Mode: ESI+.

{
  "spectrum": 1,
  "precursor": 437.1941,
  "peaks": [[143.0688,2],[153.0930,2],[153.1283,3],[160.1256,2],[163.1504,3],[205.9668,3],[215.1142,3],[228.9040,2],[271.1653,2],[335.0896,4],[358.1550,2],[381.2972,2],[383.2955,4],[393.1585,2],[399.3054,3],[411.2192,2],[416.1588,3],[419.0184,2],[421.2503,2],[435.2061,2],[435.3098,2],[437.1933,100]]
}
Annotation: Tentative composition C24H30NaO6+. Retention time: 302 s.

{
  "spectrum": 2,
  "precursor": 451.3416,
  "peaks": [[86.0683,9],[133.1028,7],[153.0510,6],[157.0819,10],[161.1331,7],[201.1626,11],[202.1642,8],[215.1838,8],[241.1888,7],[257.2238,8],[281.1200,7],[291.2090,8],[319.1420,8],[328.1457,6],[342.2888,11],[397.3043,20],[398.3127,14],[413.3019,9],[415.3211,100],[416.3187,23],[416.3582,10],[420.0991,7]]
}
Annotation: Tentative composition C27H47O5+. Estimated probability 0.81. Retention time: 309 s.
Peak assignments: 161.1331 = C12H17+; 201.1626 = C15H21+; 342.2888 = C24H38O+•; 415.3211 = C27H43O3+ (loss of 2 H2O)

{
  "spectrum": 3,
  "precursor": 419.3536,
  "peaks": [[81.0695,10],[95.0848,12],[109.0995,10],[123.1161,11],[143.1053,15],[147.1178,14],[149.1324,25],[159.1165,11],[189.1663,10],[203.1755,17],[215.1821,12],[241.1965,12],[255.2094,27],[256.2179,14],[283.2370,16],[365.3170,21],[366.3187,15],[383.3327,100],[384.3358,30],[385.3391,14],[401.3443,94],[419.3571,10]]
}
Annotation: Ion formula C27H47O3+; adduct and structure open. Retention time: 311 s.

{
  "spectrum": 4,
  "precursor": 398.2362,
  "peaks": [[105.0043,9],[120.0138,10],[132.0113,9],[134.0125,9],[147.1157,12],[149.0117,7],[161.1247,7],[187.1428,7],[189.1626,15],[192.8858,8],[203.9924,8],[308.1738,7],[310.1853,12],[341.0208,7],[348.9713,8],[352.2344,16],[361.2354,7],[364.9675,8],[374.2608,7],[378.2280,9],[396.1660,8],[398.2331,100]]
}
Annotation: Tentative composition C21H36NO4S+. This scan alone may not settle the call. Retention time: 315 s.

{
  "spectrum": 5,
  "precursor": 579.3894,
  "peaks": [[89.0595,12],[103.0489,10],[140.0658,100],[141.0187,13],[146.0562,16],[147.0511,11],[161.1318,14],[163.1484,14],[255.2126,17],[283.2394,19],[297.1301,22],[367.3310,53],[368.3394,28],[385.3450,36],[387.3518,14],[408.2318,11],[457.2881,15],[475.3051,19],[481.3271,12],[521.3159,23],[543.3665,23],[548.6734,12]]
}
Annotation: Tentative composition C33H55O8+. This ion alone may not settle the call. Much of the strong signal is not assigned to this ion. Retention time: 318 s.

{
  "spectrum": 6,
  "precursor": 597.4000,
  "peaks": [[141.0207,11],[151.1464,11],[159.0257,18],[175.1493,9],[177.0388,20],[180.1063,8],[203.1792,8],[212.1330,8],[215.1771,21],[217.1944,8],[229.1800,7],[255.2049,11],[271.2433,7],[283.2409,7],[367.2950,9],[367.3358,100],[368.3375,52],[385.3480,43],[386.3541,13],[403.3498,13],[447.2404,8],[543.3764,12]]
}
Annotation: Tentative composition C33H57O9+. This scan alone may not settle the call. Estimated probability 0.85. Retention time: 318 s.
Peak assignments: 177.0388 = C6H9O6+; 203.1792 = C15H23+; 217.1944 = C16H25+; 229.1800 = C13H25O3+; 283.2409 = C21H31+; 367.3358 = C27H43+; 385.3480 = C27H45O+

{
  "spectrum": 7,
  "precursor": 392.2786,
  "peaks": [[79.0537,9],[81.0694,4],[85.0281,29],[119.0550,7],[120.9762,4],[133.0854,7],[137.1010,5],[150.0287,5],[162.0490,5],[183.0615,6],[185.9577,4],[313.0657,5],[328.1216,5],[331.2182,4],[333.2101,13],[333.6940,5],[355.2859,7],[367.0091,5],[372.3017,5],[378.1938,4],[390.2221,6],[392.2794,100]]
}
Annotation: Tentative composition C23H38NO4+. Retention time: 321 s.

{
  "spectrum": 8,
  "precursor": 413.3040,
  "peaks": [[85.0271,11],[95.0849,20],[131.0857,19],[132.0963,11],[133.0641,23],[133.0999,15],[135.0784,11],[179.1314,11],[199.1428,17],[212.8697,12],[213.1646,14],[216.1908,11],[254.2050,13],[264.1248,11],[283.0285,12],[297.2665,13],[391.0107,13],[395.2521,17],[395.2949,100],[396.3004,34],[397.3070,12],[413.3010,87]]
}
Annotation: Ranked ion formulas (unconfirmed): C27H41O3+ (score 0.94, explains 49%). Under C27H41O3+: assigned ions: 395.2949 C27H39O2+, 213.1646 C16H21+, 133.0999 C10H13+, 133.0641 C9H9O+, 131.0857 C10H11+, 95.0849 C7H11+. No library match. Retention time: 322 s.

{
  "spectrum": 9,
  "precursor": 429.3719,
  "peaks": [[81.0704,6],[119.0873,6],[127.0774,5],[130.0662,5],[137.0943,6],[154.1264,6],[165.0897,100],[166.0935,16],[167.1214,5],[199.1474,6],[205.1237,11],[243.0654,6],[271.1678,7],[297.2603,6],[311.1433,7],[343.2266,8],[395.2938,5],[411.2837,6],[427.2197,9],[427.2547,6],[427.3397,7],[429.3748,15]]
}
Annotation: Tentative composition C29H49O2+. Estimated probability 0.55. Retention time: 322 s.
Peak assignments: 81.0704 = C6H9+; 165.0897 = C10H13O2+; 199.1474 = C15H19+; 429.3748 = precursor

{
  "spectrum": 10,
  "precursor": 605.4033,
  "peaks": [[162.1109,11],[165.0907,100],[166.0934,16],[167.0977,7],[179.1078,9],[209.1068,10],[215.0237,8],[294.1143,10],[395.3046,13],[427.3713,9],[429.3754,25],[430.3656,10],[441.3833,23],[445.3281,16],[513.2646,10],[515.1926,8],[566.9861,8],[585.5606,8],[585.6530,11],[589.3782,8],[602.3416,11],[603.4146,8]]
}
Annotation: Tentative composition C35H57O8+. This scan alone may not settle the call. Estimated probability 0.82. Retention time: 322 s.
Peak assignments: 165.0907 = C10H13O2+; 445.3281 = C28H45O4+

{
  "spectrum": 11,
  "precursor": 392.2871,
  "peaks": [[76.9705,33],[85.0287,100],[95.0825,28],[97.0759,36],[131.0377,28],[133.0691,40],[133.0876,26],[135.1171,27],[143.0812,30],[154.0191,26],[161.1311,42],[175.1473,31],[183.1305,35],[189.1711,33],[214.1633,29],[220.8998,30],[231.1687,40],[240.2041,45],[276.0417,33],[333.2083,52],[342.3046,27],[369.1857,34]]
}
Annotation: By mass alone: 143.0812 C6H11N2O2+, 135.1171 C10H15+, 97.0759 C5H9N2+, 85.0287 C4H5O2+. Formula: undetermined. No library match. Retention time: 323 s.

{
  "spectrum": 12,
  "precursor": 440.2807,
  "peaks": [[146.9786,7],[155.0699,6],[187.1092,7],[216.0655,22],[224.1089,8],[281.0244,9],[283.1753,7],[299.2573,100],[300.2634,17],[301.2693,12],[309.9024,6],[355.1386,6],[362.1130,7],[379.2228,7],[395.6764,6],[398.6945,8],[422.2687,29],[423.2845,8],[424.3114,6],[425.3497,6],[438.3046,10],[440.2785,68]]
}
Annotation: Tentative composition C27H38NO4+. This scan alone may not settle the call. Retention time: 338 s.

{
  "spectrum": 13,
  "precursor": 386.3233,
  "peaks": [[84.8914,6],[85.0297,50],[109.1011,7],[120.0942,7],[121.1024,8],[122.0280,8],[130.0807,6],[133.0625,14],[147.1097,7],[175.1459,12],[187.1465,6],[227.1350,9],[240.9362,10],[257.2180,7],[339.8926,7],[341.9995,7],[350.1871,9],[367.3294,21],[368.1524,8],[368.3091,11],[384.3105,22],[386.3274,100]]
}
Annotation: By mass alone: 109.1011 C8H13+. Formula: undetermined. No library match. Retention time: 346 s.

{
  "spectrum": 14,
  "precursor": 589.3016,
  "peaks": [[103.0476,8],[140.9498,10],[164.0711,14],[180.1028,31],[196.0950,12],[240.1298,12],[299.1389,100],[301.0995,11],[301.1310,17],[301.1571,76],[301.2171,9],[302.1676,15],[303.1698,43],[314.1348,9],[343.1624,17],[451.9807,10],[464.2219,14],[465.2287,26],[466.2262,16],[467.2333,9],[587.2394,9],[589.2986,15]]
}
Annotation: Tentative composition C33H41N4O6+. This scan alone may not settle the call. Estimated probability 0.76. Retention time: 357 s.
Chance of each structure for C33H40N4O6 [M+H]+: C=CC1=C(C)C(CC2=NC(=Cc3[nH]c(CC4NC(=O)C(C)=C4CC)c(C)c3CCC(=O)O)C(CCC(=O)O)=C2C)NC1=O 0.23; none of these 0.77
Peak assignments: 164.0711 = C9H10NO2+; 196.0950 = C8H12N4O2+•; 299.1389 = C17H19N2O3+; 301.0995 = C24H13+; 301.1310 = C20H17N2O+; 301.1571 = C22H21O+; 301.2171 = C20H29O2+; 302.1676 = C22H22O+•; 303.1698 = C17H23N2O3+; 314.1348 = C13H20N3O6+; 464.2219 = C31H30NO3+; 466.2262 = C30H30N2O3+•; 467.2333 = C30H31N2O3+; 589.2986 = precursor

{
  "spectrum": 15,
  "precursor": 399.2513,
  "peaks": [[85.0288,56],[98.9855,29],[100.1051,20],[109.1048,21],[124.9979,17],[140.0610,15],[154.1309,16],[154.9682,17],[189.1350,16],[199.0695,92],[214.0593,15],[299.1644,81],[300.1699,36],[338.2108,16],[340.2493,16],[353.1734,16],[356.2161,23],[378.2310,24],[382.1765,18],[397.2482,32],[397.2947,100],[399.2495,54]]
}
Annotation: Tentative composition C18H40O7P+. Retention time: 358 s.

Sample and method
Species: Homo sapiens
MS platform: impact
This injection: method: C18 reverse phase, ESI positive, Maxis Impact HD; material: feces; extract: ethanol-water (9:1); time: day 2; clinical group: healthy
Project: Malawi Legume Study
Repository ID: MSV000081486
